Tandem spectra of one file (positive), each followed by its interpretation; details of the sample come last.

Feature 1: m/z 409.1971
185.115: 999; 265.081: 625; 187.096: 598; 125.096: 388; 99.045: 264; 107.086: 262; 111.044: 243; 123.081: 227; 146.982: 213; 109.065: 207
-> Small ions: 111.044 C6H7O2+, 109.065 C7H9O+, 107.086 C8H11+, 99.045 C5H7O2+. No confident formula. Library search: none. Eluted at 213 s.

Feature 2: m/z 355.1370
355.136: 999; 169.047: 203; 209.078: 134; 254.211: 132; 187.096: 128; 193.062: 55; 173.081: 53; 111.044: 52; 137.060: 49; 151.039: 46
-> Precursor loses C6H10O4 to 209.078. Small ions: 111.044 C6H7O2+. No confident formula. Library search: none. Eluted at 193 s.

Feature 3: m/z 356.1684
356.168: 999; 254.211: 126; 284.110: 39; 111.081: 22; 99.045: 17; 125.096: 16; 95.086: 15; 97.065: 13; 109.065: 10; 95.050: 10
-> The ion is C15H27NNaO7+. This ion alone may not settle the call. Eluted at 186 s.

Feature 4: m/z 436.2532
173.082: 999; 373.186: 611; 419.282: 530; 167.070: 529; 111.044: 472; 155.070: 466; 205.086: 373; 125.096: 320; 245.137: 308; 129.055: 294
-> Tentative composition C20H38NO9+. This ion alone may not settle the call. Eluted at 208 s.
Peak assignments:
  111.044 C6H7O2+
  129.055 C6H9O3+
  155.070 C8H11O3+
  167.070 C9H11O3+
  205.086 C12H13O3+
  245.137 C12H21O5+
  373.186 C18H29O8+ (C2H9NO lost)

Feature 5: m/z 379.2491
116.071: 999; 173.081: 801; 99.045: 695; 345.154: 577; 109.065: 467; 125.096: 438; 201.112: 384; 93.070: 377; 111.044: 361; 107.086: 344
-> Small ions: 116.071 C5H10NO2+, 111.044 C6H7O2+, 109.065 C7H9O+, 107.086 C8H11+, 99.045 C5H7O2+, 93.070 C7H9+. No confident formula. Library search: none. Eluted at 185 s.

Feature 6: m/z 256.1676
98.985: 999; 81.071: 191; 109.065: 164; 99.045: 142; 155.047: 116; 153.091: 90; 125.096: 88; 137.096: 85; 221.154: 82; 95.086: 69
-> Small ions: 109.065 C7H9O+, 99.045 C5H7O2+, 95.086 C7H11+, 81.071 C6H9+. Ranked ion formulas (unconfirmed): C10H27NO4P+ 0.35. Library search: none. Eluted at 168 s.

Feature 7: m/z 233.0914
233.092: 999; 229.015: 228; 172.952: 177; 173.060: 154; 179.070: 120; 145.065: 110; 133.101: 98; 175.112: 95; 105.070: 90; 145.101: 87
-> Tentative composition C8H19NaO4P+. This ion alone may not settle the call. Eluted at 167 s.

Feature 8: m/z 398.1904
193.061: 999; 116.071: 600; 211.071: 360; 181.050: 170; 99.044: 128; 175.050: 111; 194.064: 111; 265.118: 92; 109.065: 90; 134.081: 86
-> Small ions: 134.081 C5H12NO3+, 116.071 C5H10NO2+, 109.065 C7H9O+, 99.044 C5H7O2+. No confident formula. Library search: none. Eluted at 194 s.

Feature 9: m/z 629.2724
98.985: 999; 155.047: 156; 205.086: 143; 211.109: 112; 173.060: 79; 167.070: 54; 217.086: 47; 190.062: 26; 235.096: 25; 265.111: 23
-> Ranked ion formulas (unconfirmed): C35H42NaO9+ 0.20. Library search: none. Eluted at 166 s.

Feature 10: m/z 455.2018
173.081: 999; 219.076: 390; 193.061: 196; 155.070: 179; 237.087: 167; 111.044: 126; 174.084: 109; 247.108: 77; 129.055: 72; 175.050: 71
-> Small ions: 111.044 C6H7O2+. No confident formula. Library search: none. Eluted at 206 s.

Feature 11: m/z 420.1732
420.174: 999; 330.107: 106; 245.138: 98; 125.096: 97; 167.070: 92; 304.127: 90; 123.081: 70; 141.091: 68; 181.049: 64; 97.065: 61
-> Tentative composition C22H27O8+. The selected precursor is its M+1 isotope peak. Eluted at 192 s.

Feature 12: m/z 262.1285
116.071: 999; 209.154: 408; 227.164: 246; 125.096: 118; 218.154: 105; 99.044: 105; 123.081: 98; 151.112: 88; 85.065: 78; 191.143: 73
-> C11H20NO6+; most likely C11H19NO6 as [M+H]+. No structure assigned. Eluted at 157 s.
Peak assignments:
  85.065 C5H9O+
  99.044 C5H7O2+
  116.071 C5H10NO2+
  151.112 C10H15O+

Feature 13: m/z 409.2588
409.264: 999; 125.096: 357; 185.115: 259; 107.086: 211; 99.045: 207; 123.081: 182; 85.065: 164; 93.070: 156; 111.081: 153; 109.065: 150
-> Small ions: 111.081 C7H11O+, 109.065 C7H9O+, 107.086 C8H11+, 99.045 C5H7O2+, 93.070 C7H9+, 85.065 C5H9O+. Ranked ion formulas (unconfirmed): C24H33N4O2+ 0.12. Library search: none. Eluted at 215 s.

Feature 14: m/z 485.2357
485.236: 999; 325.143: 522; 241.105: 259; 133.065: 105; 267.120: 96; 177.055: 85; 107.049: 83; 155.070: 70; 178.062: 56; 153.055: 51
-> C22H38NaO10+; most likely C22H38O10 as [M+Na]+. No structure assigned. This ion alone may not settle the call. Eluted at 222 s.
Peak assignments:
  107.049 C7H7O+
  133.065 C9H9O+
  153.055 C8H9O3+
  155.070 C8H11O3+
  177.055 C10H9O3+
  178.062 C10H10O3+•
  241.105 C10H18NaO5+
  267.120 C12H20NaO5+
  485.236 precursor

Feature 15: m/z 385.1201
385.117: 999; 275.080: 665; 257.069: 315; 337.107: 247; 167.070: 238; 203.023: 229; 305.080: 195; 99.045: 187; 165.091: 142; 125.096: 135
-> Small ions: 99.045 C5H7O2+. No confident formula. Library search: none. Eluted at 206 s.

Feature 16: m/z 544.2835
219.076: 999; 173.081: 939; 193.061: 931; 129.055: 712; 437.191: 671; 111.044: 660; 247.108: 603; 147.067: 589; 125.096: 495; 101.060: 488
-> Small ions: 129.055 C6H9O3+, 111.044 C6H7O2+, 101.060 C5H9O2+. No confident formula. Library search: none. Eluted at 231 s.

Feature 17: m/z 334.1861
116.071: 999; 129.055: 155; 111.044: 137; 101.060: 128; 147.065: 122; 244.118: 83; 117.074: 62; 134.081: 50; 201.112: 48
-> C15H28NO7+; most likely C15H27NO7 as [M+H]+. No structure assigned. Eluted at 187 s.
Peak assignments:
  101.060 C5H9O2+
  111.044 C6H7O2+
  116.071 C5H10NO2+
  129.055 C6H9O3+
  134.081 C5H12NO3+
  147.065 C6H11O4+
  201.112 C10H17O4+
  244.118 C11H18NO5+ (C4H10O2 lost)

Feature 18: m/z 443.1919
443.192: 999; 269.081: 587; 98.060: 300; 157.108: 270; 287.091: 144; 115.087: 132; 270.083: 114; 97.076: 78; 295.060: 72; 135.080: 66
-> Ranked ion formulas (unconfirmed): C22H27N4O6+ 0.86. Top candidate: [M+H]+ of C22H26N4O6. Assuming C22H27N4O6+: fragments: 295.060 C17H11O5+, 287.091 C16H15O5+, 269.081 C16H13O4+, 157.108 C6H13N4O+, 115.087 C5H11N2O+, 98.060 C5H8NO+, 97.076 C5H9N2+. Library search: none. Eluted at 150 s.

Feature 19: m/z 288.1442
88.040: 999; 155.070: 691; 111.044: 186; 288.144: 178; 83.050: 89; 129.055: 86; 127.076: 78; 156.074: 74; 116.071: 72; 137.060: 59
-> Tentative composition C13H22NO6+. A better scan would help confirm this. Eluted at 160 s.
Peak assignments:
  83.050 C5H7O+
  88.040 C3H6NO2+
  111.044 C6H7O2+
  116.071 C5H10NO2+
  127.076 C7H11O2+
  129.055 C6H9O3+
  137.060 C8H9O2+
  155.070 C8H11O3+
  288.144 precursor

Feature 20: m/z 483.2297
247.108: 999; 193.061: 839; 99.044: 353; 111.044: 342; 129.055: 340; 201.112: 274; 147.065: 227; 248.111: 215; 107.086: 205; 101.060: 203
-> Small ions: 111.044 C6H7O2+, 107.086 C8H11+, 101.060 C5H9O2+, 99.044 C5H7O2+. No confident formula. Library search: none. Eluted at 214 s.

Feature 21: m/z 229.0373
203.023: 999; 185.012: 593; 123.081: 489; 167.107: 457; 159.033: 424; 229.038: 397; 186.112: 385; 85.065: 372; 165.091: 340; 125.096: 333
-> Small ions: 85.065 C5H9O+. No confident formula. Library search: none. Eluted at 86 s.

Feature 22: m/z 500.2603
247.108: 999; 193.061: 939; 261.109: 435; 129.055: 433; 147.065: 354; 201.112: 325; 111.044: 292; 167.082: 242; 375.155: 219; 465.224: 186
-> Precursor loses H2O + NH3 to 465.224. Small ions: 111.044 C6H7O2+. No confident formula. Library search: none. Eluted at 227 s.

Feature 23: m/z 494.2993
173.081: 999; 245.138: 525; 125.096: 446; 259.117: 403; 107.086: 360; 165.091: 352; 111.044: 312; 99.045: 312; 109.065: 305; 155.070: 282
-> Small ions: 111.044 C6H7O2+, 109.065 C7H9O+, 107.086 C8H11+, 99.045 C5H7O2+. No confident formula. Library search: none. Eluted at 225 s.

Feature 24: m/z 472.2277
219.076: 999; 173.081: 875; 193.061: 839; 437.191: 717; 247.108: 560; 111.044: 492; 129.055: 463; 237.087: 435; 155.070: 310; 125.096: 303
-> Precursor loses H2O + NH3 to 437.191. Small ions: 111.044 C6H7O2+. Ranked ion formulas (unconfirmed): C21H34N3O9+ 0.10. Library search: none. Eluted at 213 s.

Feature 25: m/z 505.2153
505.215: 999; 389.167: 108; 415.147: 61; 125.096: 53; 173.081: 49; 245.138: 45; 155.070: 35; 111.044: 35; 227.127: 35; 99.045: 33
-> Small ions: 111.044 C6H7O2+, 99.045 C5H7O2+. No confident formula. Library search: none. Eluted at 228 s.

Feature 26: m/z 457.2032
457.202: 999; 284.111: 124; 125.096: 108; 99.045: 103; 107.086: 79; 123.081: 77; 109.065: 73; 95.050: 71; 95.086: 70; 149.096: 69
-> C20H34NaO10+; most likely C20H34O10 as [M+Na]+. No structure assigned. Class: Carboxylic acids and derivatives. This ion alone may not settle the call. Eluted at 212 s.
Peak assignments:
  95.050 C6H7O+
  95.086 C7H11+
  99.045 C5H7O2+
  107.086 C8H11+
  109.065 C7H9O+
  149.096 C10H13O+
  457.202 precursor

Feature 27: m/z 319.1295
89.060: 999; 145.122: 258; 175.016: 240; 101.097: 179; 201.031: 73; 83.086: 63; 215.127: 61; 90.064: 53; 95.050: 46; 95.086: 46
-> C19H20NaO3+; most likely C19H20O3 as [M+Na]+. No structure assigned. This ion alone may not settle the call. Eluted at 190 s.
Peak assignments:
  83.086 C6H11+
  95.050 C6H7O+
  95.086 C7H11+
  101.097 C6H13O+

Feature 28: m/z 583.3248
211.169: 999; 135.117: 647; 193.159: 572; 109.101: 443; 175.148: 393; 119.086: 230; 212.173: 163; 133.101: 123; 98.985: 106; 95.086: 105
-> Small ions: 135.117 C10H15+, 133.101 C10H13+, 119.086 C9H11+, 109.101 C8H13+, 95.086 C7H11+. No confident formula. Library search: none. Eluted at 166 s.

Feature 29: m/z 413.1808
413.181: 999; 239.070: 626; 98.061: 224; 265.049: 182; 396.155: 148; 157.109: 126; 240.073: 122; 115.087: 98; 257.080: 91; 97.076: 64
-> Tentative composition C21H25N4O5+. Eluted at 152 s.
Peak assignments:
  97.076 C5H9N2+
  98.061 C5H8NO+
  115.087 C5H11N2O+
  157.109 C6H13N4O+
  239.070 C15H11O3+
  257.080 C15H13O4+
  265.049 C16H9O4+
  396.155 C21H22N3O5+ (NH3 lost)
  413.181 precursor
Chance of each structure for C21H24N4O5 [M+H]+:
  N=C(N)NCCCCNC(=O)C1c2cc(C(=O)O)ccc2OC1c1ccc(O)cc1 (in silico): 12%
  something else: 88%

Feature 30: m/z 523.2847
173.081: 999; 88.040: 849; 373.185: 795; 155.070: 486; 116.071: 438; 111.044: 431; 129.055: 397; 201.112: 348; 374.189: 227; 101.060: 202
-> Small ions: 129.055 C6H9O3+, 116.071 C5H10NO2+, 111.044 C6H7O2+, 101.060 C5H9O2+, 88.040 C3H6NO2+. Ranked ion formulas (unconfirmed): C23H43N2O11+ 0.31. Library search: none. Eluted at 234 s.

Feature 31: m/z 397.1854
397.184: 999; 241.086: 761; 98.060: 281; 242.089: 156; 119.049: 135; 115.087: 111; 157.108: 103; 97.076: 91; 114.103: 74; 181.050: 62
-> Small ions: 157.108 C6H13N4O+, 115.087 C5H11N2O+, 98.060 C5H8NO+, 97.076 C5H9N2+. Ranked ion formulas (unconfirmed): C21H25N4O4+ 0.25. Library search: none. Eluted at 156 s.

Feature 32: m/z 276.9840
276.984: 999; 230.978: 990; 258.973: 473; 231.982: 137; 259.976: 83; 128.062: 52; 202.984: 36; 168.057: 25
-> Likely inorganic or metal-containing ion. Eluted at 161 s.

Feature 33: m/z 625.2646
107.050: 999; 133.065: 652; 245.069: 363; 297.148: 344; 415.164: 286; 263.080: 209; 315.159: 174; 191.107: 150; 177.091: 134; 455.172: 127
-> Small ions: 107.050 C7H7O+. No confident formula. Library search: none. Eluted at 170 s.

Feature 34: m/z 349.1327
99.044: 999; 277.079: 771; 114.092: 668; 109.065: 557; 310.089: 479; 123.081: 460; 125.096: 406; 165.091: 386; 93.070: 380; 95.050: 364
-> Small ions: 114.092 C6H12NO+, 109.065 C7H9O+, 99.044 C5H7O2+, 95.050 C6H7O+, 93.070 C7H9+. No confident formula. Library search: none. Eluted at 162 s.

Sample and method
Listed for the study as a whole: Homo sapiens, environmental samples
Instrument: Orbitrap (Q-Exactive)
Study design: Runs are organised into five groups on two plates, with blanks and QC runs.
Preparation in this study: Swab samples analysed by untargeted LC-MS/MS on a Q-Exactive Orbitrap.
Material: swab
